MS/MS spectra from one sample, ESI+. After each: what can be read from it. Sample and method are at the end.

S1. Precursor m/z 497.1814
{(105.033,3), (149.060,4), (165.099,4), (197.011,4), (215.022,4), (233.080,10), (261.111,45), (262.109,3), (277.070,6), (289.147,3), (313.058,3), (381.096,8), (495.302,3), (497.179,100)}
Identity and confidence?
Ion C25H30NaO9+, likely [M+Na]+ of C25H30O9; structure open. Likely class: Benzene and substituted derivatives. This scan alone may not settle the call. It comes off at 336 s.
Assigned peaks: 149.060 = C9H9O2+ | 289.147 = C17H21O4+ | 313.058 = C13H13O9+ | 381.096 = C19H18NaO7+ | 497.179 = C25H30NaO9+ (precursor)

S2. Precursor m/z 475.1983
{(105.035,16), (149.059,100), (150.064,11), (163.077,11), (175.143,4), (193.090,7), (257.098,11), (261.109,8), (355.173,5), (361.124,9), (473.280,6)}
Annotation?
Ion C25H31O9+, likely [M+H]+ of C25H30O9; structure open. Another ion of the same compound would help confirm this. It comes off at 340 s.
Assigned peaks: 105.035 = C7H5O+ | 149.059 = C9H9O2+ | 163.077 = C10H11O2+ | 257.098 = C19H13O+ | 355.173 = C18H27O7+

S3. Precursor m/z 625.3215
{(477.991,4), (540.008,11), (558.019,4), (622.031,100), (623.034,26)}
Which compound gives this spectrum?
Best ion formula, uncertain: C30H50NaO12+. This scan alone may not settle the call. Much of the strong signal is not assigned to this ion. It comes off at 352 s.

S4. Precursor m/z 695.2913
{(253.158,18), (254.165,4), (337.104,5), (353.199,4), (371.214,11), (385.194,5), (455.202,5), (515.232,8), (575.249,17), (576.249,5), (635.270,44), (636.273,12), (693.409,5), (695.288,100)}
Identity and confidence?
Ion C32H48NaO15+, likely [M+Na]+ of C32H48O15; structure open. This scan alone may not settle the call. It comes off at 330 s.
Assigned peaks: 353.199 = C19H29O6+ | 455.202 = C24H32NaO7+ | 635.270 = C30H44NaO13+ (C2H4O2 lost) | 695.288 = C32H48NaO15+ (precursor)

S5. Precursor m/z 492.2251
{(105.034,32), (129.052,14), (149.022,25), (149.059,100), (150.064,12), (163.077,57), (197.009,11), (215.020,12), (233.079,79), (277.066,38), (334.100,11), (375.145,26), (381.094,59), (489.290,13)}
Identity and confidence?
Ion C25H34NO9+, likely [M+NH4]+ of C25H30O9; structure open. Another ion of the same compound would help confirm this. It comes off at 343 s.
Assigned peaks: 105.034 = C7H5O+ | 149.022 = C8H5O3+ | 149.059 = C9H9O2+ | 163.077 = C10H11O2+ | 197.009 = C8H5O6+ | 215.020 = C8H7O7+ | 233.079 = C13H13O4+ | 375.145 = C20H23O7+

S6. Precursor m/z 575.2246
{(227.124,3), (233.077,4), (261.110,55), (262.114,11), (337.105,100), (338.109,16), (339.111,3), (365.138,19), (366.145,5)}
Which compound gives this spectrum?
Best ion formula, uncertain: C31H36NaO9+. It comes off at 338 s.

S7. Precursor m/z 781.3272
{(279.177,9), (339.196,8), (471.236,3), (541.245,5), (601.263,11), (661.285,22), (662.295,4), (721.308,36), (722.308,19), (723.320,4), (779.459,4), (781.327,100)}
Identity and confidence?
Ion C36H54NaO17+, likely [M+Na]+ of C36H54O17; structure open. This scan alone may not settle the call. It comes off at 343 s.
Assigned peaks: 601.263 = C30H42NaO11+ | 781.327 = C36H54NaO17+ (precursor)

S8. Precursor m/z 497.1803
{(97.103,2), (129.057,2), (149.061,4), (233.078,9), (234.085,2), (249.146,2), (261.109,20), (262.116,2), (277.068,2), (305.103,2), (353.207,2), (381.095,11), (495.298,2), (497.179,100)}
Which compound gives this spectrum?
Ion C25H30NaO9+, likely [M+Na]+ of C25H30O9; structure open. This scan alone may not settle the call. It comes off at 338 s.
Assigned peaks: 97.103 = C7H13+ | 129.057 = C6H9O3+ | 149.061 = C9H9O2+ | 233.078 = C11H14NaO4+ | 261.109 = C13H18NaO4+ | 381.095 = C19H18NaO7+ | 497.179 = C25H30NaO9+ (precursor)

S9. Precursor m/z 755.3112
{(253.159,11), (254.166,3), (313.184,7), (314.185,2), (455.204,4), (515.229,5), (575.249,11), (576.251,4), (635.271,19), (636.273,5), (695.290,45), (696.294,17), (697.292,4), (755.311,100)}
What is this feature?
Best ion formula, uncertain: C34H52NaO17+. It comes off at 329 s.
Assigned peaks: 455.204 = C24H32NaO7+ | 575.249 = C28H40NaO11+ | 695.290 = C32H48NaO15+ (C2H4O2 lost)

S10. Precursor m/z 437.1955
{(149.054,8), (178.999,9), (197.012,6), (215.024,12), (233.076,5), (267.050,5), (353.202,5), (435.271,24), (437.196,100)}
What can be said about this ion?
Best ion formula, uncertain: C24H30NaO6+. This scan alone may not settle the call. It comes off at 346 s.

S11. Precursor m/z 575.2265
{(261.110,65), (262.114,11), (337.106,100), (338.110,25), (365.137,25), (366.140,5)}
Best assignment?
Best ion formula, uncertain: C31H36NaO9+. It comes off at 333 s.

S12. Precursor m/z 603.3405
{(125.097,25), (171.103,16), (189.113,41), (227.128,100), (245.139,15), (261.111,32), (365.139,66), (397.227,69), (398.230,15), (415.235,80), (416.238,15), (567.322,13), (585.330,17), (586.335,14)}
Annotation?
Best ion formula, uncertain: C30H51O12+. It comes off at 351 s.
Assigned peaks: 125.097 = C8H13O+ | 171.103 = C9H15O3+ | 189.113 = C9H17O4+ | 227.128 = C12H19O4+ | 245.139 = C12H21O5+ | 261.111 = C15H17O4+ | 397.227 = C21H33O7+ | 415.235 = C21H35O8+ | 567.322 = C30H47O10+ (2 H2O lost) | 585.330 = C30H49O11+ (H2O lost)

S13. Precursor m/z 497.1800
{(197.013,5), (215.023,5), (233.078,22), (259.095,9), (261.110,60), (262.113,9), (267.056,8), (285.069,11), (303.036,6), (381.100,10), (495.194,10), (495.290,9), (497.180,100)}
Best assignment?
Ion C25H30NaO9+, likely [M+Na]+ of C25H30O9; structure open. This scan alone may not settle the call. It comes off at 333 s.
Assigned peaks: 233.078 = C11H14NaO4+ | 497.180 = C25H30NaO9+ (precursor)

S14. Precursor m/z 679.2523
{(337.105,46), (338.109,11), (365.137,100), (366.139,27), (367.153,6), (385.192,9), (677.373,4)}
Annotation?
Tentative formulas, best first: C40H39O10+ 0.16. It comes off at 334 s.

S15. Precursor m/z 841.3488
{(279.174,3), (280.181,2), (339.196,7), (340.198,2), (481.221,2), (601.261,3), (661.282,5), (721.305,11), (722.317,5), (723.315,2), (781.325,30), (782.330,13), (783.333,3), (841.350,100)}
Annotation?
Mass differences fit C2H4O2 to 781.325, C6H12O6 to 661.282. It comes off at 340 s.

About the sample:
Sample origin: Homo sapiens
Mass spectrometer: maXis
Study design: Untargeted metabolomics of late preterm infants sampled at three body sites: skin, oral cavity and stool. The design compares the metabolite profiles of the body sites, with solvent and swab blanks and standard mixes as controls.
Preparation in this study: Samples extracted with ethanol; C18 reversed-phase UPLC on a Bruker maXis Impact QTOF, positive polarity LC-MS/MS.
Clinical group: healthy late preterm infant
Material: skin swab
Method: C18 RP-UPLC maXis Impact positive mode
Accession: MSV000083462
